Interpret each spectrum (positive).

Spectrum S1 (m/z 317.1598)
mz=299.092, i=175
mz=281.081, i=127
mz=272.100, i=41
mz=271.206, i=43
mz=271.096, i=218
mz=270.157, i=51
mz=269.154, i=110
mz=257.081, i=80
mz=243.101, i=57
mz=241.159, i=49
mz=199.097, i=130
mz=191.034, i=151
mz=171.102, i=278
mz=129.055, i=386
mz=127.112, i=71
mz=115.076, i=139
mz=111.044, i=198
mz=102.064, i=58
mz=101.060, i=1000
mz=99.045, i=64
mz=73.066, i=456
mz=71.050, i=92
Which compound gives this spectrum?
Neutral losses: C6H10O4 to 171.102. Formula candidates: C15H25O7+ (score 0.78, explains 63%); C16H21N4O3+ (score 0.10, explains 80%). Top candidate: [M+H]+ of C15H24O7. Assuming C15H25O7+: main product ions: 199.097 C10H15O4+, 171.102 C9H15O3+, 129.055 C6H9O3+, 127.112 C8H15O+, 115.076 C6H11O2+, 111.044 C6H7O2+, 101.060 C5H9O2+, 99.045 C5H7O2+, 73.066 C4H9O+, 71.050 C4H7O+. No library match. Retention time: 430 s.

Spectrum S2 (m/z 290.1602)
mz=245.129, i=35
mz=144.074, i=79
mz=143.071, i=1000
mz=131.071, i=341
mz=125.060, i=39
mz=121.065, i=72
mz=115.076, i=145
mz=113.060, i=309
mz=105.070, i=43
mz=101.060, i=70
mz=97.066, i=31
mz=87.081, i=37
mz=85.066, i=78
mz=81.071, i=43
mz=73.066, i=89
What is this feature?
C13H24NO6+; most likely C13H20O6 as [M+NH4]+. No structure assigned. Retention time: 430 s.
Peak formulas, by exact mass: 73.066 C4H9O+; 81.071 C6H9+; 85.066 C5H9O+; 101.060 C5H9O2+; 105.070 C8H9+; 113.060 C6H9O2+; 115.076 C6H11O2+; 131.071 C6H11O3+; 143.071 C7H11O3+

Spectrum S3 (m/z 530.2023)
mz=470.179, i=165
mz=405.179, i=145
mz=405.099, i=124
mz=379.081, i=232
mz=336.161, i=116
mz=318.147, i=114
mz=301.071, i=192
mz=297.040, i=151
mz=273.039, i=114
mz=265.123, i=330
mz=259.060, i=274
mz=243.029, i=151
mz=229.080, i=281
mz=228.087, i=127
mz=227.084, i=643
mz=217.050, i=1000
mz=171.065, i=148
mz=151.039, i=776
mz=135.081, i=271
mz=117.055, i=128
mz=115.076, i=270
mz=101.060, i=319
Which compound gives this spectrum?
Low-mass fragments fit 117.055 C5H9O3+, 115.076 C6H11O2+, 101.060 C5H9O2+. No formula scored well. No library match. Retention time: 431 s.

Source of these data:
Organism or sample type: Fusarium fujikuroi
Instrument: Q Exactive
Material: culture extract
Treatment: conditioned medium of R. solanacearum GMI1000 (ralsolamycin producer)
Medium: low-nitrogen ICI medium (6 mM NH4NO3)
Title: Fusarium
MassIVE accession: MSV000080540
